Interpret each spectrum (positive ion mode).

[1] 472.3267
[60.0812,233] [C3H10N+],[73.0288,179] [C3H5O2+],[81.0699,216] [C6H9+],[84.0811,137] [C5H10N+],[85.0285,849] [C4H5O2+],[93.0699,202] [C7H9+],[95.0856,306] [C7H11+],[107.0854,212] [C8H11+],
[109.1012,218] [C8H13+],[121.1011,264] [C9H13+],[133.1013,159] [C10H13+],[135.1169,172] [C10H15+],[144.1021,180] [C7H14NO2+],[145.1014,160] [C11H13+],[147.1169,144] [C11H15+],[159.1165,211] [C12H15+],
[275.2005,233],[472.3273,999] [C25H46NO7+ precursor]
Result: Likely formula C25H45NO7 ([M+H]+, ion C25H46NO7+). Class: Fatty Acyls. Confidence 0.95. It comes off at 3.5 min.

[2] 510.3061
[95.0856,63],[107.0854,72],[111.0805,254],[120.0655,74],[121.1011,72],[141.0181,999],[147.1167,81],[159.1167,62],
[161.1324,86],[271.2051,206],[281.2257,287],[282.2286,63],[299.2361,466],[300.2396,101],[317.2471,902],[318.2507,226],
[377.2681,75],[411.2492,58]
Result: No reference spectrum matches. No formula scored well. Low-mass fragments fit 161.1324 C12H17+, 159.1167 C12H15+, 147.1167 C11H15+, 121.1011 C9H13+, 120.0655 C4H10NO3+, 107.0854 C8H11+, 95.0856 C7H11+. It comes off at 3.5 min.

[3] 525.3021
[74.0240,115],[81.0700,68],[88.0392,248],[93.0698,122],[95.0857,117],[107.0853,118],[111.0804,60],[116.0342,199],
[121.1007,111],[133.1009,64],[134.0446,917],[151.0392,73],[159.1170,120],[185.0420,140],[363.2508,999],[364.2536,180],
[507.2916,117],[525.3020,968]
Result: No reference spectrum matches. No formula scored well. Mass differences fit H2O to 507.2916, C6H10O5 to 363.2508. Low-mass fragments fit 159.1170 C12H15+, 133.1009 C10H13+, 121.1007 C9H13+, 116.0342 C4H6NO3+, 107.0853 C8H11+, 95.0857 C7H11+, 93.0698 C7H9+, 88.0392 C3H6NO2+, 81.0700 C6H9+, 74.0240 C2H4NO2+. It comes off at 3.5 min.

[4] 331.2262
[67.0546,206] [C5H7+],[81.0699,377] [C6H9+],[83.0856,185] [C6H11+],[93.0698,212] [C7H9+],[95.0855,346] [C7H11+],[107.0854,275] [C8H11+],[109.1012,238] [C8H13+],[121.1011,442] [C9H13+],
[133.1009,181] [C10H13+],[135.1169,343] [C10H15+],[147.1170,184] [C11H15+],[149.0597,999] [C9H9O2+],[149.1323,241] [C11H17+],[161.1326,403] [C12H17+],[175.1483,177] [C13H19+],[277.2170,279] [C18H29O2+ loss of C3H2O],
[313.2140,418],[331.2264,479] [C21H31O3+ precursor]
Result: Likely formula C21H30O3 ([M+H]+, ion C21H31O3+). Confidence 0.76. It comes off at 3.5 min.

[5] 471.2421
[81.0700,260] [C6H9+],[95.0855,379] [C7H11+],[105.0699,230] [C8H9+],[107.0855,307] [C8H11+],[119.0855,282] [C9H11+],[121.1010,242] [C9H13+],[133.1009,324] [C10H13+],[135.1170,229] [C10H15+],
[145.1013,286] [C11H13+],[147.1167,359] [C11H15+],[159.1169,381] [C12H15+],[161.1323,284] [C12H17+],[173.1329,271] [C13H17+],[227.1790,247] [C17H23+],[301.1540,620],[337.2525,430],
[355.2631,999],[356.2668,379]
Result: Best ion formula, uncertain: C24H39O7S+. Class: Steroids and steroid derivatives. Confidence 0.74. It comes off at 3.6 min.

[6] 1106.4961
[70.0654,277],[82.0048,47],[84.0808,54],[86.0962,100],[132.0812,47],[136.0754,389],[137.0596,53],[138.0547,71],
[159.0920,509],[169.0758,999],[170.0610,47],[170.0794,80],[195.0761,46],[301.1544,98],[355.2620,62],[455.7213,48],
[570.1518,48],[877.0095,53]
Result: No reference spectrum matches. No formula scored well. Low-mass fragments fit 86.0962 C5H12N+, 84.0808 C5H10N+, 70.0654 C4H8N+. Possible markers: 70.0654 (proline immonium). It comes off at 3.7 min.

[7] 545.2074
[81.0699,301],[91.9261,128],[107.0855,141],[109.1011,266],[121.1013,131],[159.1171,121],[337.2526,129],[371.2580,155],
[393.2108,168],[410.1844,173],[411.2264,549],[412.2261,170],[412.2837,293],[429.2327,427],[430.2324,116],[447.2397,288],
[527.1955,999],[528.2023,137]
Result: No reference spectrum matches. No formula scored well. Mass differences fit H2O to 527.1955. Low-mass fragments fit 159.1171 C12H15+, 121.1013 C9H13+, 109.1011 C8H13+, 107.0855 C8H11+, 81.0699 C6H9+. It comes off at 3.7 min.

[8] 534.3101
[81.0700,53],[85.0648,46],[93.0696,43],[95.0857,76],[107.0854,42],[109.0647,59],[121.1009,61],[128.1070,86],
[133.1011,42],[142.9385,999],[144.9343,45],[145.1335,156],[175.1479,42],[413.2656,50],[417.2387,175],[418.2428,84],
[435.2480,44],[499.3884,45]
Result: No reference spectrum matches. No formula scored well. Low-mass fragments fit 121.1009 C9H13+, 95.0857 C7H11+, 81.0700 C6H9+. It comes off at 3.7 min.

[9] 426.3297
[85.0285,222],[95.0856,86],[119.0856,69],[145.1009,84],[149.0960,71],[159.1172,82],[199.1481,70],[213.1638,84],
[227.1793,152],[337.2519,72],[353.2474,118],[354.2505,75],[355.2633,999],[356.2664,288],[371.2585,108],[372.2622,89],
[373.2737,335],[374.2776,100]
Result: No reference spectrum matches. No formula scored well. Low-mass fragments fit 159.1172 C12H15+, 145.1009 C11H13+, 119.0856 C9H11+, 95.0856 C7H11+, 85.0285 C4H5O2+. It comes off at 3.8 min.

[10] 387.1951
[57.0704,88] [C4H9+],[71.0858,83] [C5H11+],[76.0218,94] [C2H6NS+],[81.0701,93] [C6H9+],[85.0285,161] [C4H5O2+],[141.1273,183] [C9H17O+],[145.0608,169] [C5H9N2O3+],[154.0322,88] [C7H8NOS+],
[162.0222,158] [C5H8NO3S+],[179.0486,175],[208.1696,999] [C13H22NO+],[209.1535,100] [C13H21O2+],[209.1731,140],[248.1643,142] [C15H22NO2+],[266.1571,529] [C15H24NOS+],[267.1603,84],
[294.1517,924] [C16H24NO2S+ loss of C2H7NO3],[295.1548,213]
Result: Best ion formula, uncertain: C18H31N2O5S+. Confidence 0.53. It comes off at 3.8 min.

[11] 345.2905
[67.0545,121] [C5H7+],[70.0655,258] [C4H8N+],[72.0811,999] [C4H10N+],[79.0546,108] [C6H7+],[81.0701,214] [C6H9+],[89.1074,119] [C4H13N2+],[93.0698,244] [C7H9+],[95.0856,195] [C7H11+],
[105.0699,132] [C8H9+],[107.0855,165] [C8H11+],[117.0701,102] [C9H9+],[121.1012,132] [C9H13+],[133.1012,104] [C10H13+],[163.1477,104] [C12H19+],[228.0480,170],[235.1688,171],
[328.2627,397] [C22H34NO+ loss of NH3],[345.2913,316] [C22H37N2O+ precursor]
Result: Best ion formula, uncertain: C22H37N2O+. Confidence 0.79. It comes off at 4.0 min.

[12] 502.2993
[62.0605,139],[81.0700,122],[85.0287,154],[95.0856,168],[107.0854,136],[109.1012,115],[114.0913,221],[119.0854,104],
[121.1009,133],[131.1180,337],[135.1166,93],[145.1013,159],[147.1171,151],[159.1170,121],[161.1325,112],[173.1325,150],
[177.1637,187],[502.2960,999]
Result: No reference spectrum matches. No formula scored well. Low-mass fragments fit 173.1325 C13H17+, 161.1325 C12H17+, 159.1170 C12H15+, 147.1171 C11H15+, 145.1013 C11H13+, 135.1166 C10H15+, 121.1009 C9H13+, 119.0854 C9H11+, 109.1012 C8H13+, 107.0854 C8H11+, 95.0856 C7H11+, 85.0287 C4H5O2+, 81.0700 C6H9+, 62.0605 C2H8NO+. It comes off at 4.2 min.

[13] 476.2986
[60.0812,257] [C3H10N+],[79.0545,203] [C6H7+],[81.0701,233] [C6H9+],[85.0286,999] [C4H5O2+],[91.0542,198] [C7H7+],[93.0700,271] [C7H9+],[95.0857,283] [C7H11+],[105.0699,203] [C8H9+],
[107.0855,205] [C8H11+],[109.1012,193] [C8H13+],[119.0855,199] [C9H11+],[121.1013,165] [C9H13+],[133.1013,190] [C10H13+],[145.1013,160] [C11H13+],[147.1170,179] [C11H15+],[149.0960,335] [C10H13O+],
[159.1172,164] [C12H15+],[476.3001,634] [C27H42NO6+ precursor]
Result: A weak lead: CAR 20:6;O2, C27H41NO6, [M+H]+. Confidence 0.68. It comes off at 4.3 min.

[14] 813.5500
[85.0286,172] [C4H5O2+],[95.0854,154] [C7H11+],[107.0853,89] [C8H11+],[109.1014,100] [C8H13+],[133.1010,71] [C10H13+],[141.0180,425] [C6H5O4+],[147.1169,70] [C11H15+],[159.1167,71] [C12H15+],
[335.2368,290] [C24H31O+],[353.2480,615] [C24H33O2+],[354.2498,95],[355.2632,81] [C24H35O2+],[371.2586,999] [C24H35O3+],[372.2618,234],[373.2723,159] [C24H37O3+],[389.2695,699] [C24H37O4+],
[390.2690,133],[456.3555,238]
Result: Best ion formula, uncertain: C48H77O10+. Confidence 0.89. It comes off at 4.3 min.

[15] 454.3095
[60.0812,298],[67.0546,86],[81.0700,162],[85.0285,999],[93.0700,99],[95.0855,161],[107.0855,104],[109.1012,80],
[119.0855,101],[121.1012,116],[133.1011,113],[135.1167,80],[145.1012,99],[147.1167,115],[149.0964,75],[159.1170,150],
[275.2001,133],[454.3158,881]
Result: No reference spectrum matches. Tentative formulas, best first: C24H44N3O3S+ (100% of fragment height). Low-mass fragments fit 159.1170 C12H15+, 149.0964 C10H13O+, 147.1167 C11H15+, 145.1012 C11H13+, 135.1167 C10H15+, 133.1011 C10H13+, 121.1012 C9H13+, 119.0855 C9H11+, 109.1012 C8H13+, 107.0855 C8H11+, 95.0855 C7H11+, 93.0700 C7H9+, 85.0285 C4H5O2+, 81.0700 C6H9+, 67.0546 C5H7+, 60.0812 C3H10N+. Possible markers: 85.0285 (the acylcarnitine marker). It comes off at 4.3 min.

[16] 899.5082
[95.0857,178] [C7H11+],[97.0287,127] [C5H5O2+],[107.0856,135] [C8H11+],[109.1012,231] [C8H13+],[135.1167,128] [C10H15+],[141.0183,485] [C6H5O4+],[149.1323,127] [C11H17+],[163.1482,123] [C12H19+],
[177.1639,127] [C13H21+],[201.1632,119] [C15H21+],[203.1794,199] [C15H23+],[229.1948,121] [C17H25+],[405.3527,141] [C30H45+],[409.1620,999],[410.1629,171],[423.3619,452] [C30H47O+],
[424.3658,132],[441.3727,185] [C30H49O2+]
Result: Best ion formula, uncertain: C45H75N2O16+. Confidence 0.53. It comes off at 4.4 min.

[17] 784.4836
[95.0856,474] [C7H11+],[109.1013,473] [C8H13+],[135.1167,250] [C10H15+],[141.0182,999] [C6H5O4+],[149.1326,302] [C11H17+],[159.0289,248] [C6H7O5+],[161.1324,252] [C12H17+],[163.1482,344] [C12H19+],
[175.1482,255] [C13H19+],[177.1637,274] [C13H21+],[189.1638,328] [C14H21+],[203.1796,556] [C15H23+],[217.1953,337] [C16H25+],[229.1951,255] [C17H25+],[423.3624,890] [C30H47O+],[424.3655,296],
[441.3726,846] [C30H49O2+],[442.3767,248]
Result: Likely Soyasaponin IV, CC1(C)CC(O)C2(C)CCC3(C)C(=CCC4C5(C)CCC(OC6OC(C(=O)O)C(O)C(O)C6OC6OCC(O)C(O)C6O)C(C)(CO)C5CCC43C)C2C1 or a close isomer (C41H66O13, [M+NH4]+). Class: Prenol lipids. Confidence 0.76. It comes off at 4.4 min.

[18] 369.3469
[67.0546,42] [C5H7+],[69.0702,64] [C5H9+],[70.0654,43] [C4H8N+],[72.0810,696] [C4H10N+],[81.0701,98] [C6H9+],[85.0285,88] [C4H5O2+],[89.1073,45] [C4H13N2+],[95.0856,101] [C7H11+],
[105.0699,92] [C8H9+],[107.0855,48] [C8H11+],[109.1012,57] [C8H13+],[121.1010,48] [C9H13+],[323.2366,53],[334.3100,869] [C22H40NO+ loss of H2O + NH3],[335.3130,191],[351.3371,999] [C22H43N2O+ loss of H2O],
[352.3411,275],[369.3475,178] [C22H45N2O2+ precursor]
Result: A weak lead: FA 18:1;O amide of putrescine, C22H44N2O2, [M+H]+. Confidence 0.82. It comes off at 4.5 min.

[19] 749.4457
[95.0855,811] [C7H11+],[97.0285,371] [C5H5O2+],[109.1011,674] [C8H13+],[121.1014,390] [C9H13+],[123.1167,336] [C9H15+],[133.1010,348] [C10H13+],[135.1168,347] [C10H15+],[141.0181,727] [C6H5O4+],
[159.0288,345] [C6H7O5+],[161.1325,380] [C12H17+],[163.1480,390] [C12H19+],[175.1483,325] [C13H19+],[177.1637,456] [C13H21+],[189.1640,432] [C14H21+],[203.1803,482] [C15H23+],[217.1951,423] [C16H25+],
[229.1952,351] [C17H25+],[423.3620,999] [C30H47O+]
Result: Best ion formula, uncertain: C41H65O12+. Confidence 0.82. It comes off at 4.5 min.

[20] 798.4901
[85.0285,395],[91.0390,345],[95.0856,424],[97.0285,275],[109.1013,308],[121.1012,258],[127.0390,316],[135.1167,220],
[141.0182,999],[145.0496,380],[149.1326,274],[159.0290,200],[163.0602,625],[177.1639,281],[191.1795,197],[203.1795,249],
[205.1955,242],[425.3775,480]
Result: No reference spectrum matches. No formula scored well. Low-mass fragments fit 149.1326 C11H17+, 135.1167 C10H15+, 121.1012 C9H13+, 109.1013 C8H13+, 97.0285 C5H5O2+, 95.0856 C7H11+, 91.0390 C3H7O3+, 85.0285 C4H5O2+. It comes off at 4.6 min.

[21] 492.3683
[93.0699,40] [C7H9+],[95.0854,56] [C7H11+],[100.0757,999] [C5H10NO+],[101.0598,68] [C5H9O2+],[101.0789,54],[107.0854,60] [C8H11+],[118.0862,213] [C5H12NO2+],[135.1166,48] [C10H15+],
[149.1323,49] [C11H17+],[200.1285,80] [C10H18NO3+],[215.1794,56] [C16H23+],[321.2570,43],[339.2679,95],[456.3471,652] [C29H46NO3+ loss of 2 H2O],[457.3503,197],[473.3438,51],
[474.3571,145] [C29H48NO4+ loss of H2O],[475.3597,50]
Result: Likely Val-DCA, CC(C)C(NC(=O)CCC(C)C1CCC2C3CCC4CC(O)CCC4(C)C3CC(O)C12C)C(=O)O or a close isomer (C29H49NO5, [M+H]+). Class: Steroids and steroid derivatives. Confidence 0.72. It comes off at 4.7 min.

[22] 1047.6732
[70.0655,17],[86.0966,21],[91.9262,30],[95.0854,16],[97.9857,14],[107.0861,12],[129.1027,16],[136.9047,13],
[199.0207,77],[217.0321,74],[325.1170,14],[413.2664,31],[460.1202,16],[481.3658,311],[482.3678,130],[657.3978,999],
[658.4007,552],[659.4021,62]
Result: Best ion formula, uncertain: C58H99N2O10S2+. This ion alone may not settle the call. Confidence 0.71. It comes off at 4.8 min.

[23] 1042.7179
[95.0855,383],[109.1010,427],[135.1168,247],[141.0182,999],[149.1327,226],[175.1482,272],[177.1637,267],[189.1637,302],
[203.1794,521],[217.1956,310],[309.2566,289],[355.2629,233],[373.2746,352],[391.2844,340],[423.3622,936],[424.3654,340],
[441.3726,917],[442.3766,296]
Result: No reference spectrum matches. No formula scored well. Low-mass fragments fit 149.1327 C11H17+, 135.1168 C10H15+, 109.1010 C8H13+, 95.0855 C7H11+. It comes off at 4.8 min.

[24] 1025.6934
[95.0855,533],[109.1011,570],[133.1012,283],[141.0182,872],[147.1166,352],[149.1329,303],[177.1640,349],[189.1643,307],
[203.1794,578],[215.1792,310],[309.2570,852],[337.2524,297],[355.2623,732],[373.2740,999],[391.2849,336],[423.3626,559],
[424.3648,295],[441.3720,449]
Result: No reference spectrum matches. No formula scored well. Low-mass fragments fit 149.1329 C11H17+, 147.1166 C11H15+, 133.1012 C10H13+, 109.1011 C8H13+, 95.0855 C7H11+. It comes off at 4.8 min.

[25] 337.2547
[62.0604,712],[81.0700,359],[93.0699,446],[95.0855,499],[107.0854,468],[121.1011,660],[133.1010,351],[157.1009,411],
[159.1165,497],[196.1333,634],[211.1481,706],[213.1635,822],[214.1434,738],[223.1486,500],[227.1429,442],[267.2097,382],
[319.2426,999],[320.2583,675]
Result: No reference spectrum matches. No formula scored well. Low-mass fragments fit 133.1010 C10H13+, 121.1011 C9H13+, 107.0854 C8H11+, 95.0855 C7H11+, 93.0699 C7H9+, 81.0700 C6H9+, 62.0604 C2H8NO+. It comes off at 5.0 min.

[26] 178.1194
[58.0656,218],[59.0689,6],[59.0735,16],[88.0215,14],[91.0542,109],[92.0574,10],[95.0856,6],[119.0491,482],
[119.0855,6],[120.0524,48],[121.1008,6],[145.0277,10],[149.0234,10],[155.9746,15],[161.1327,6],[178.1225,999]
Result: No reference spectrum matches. No formula scored well. Low-mass fragments fit 58.0656 C3H8N+. It comes off at 5.0 min.

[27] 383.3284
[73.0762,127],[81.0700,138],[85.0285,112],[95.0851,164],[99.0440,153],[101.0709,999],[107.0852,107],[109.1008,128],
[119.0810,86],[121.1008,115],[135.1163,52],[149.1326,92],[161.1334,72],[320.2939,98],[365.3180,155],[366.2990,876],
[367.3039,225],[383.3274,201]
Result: Best ion formula, uncertain: C27H43O+. May be an in-source fragment. It comes off at 5.1 min.

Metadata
Source: Mus musculus
Mass spectrometer: Q Exactive
Method: C18 UHPLC, Q Exactive, positive mode
Material: feces
Strain: C57BL/6N
Study: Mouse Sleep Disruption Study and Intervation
Keywords: Sleep Disruption
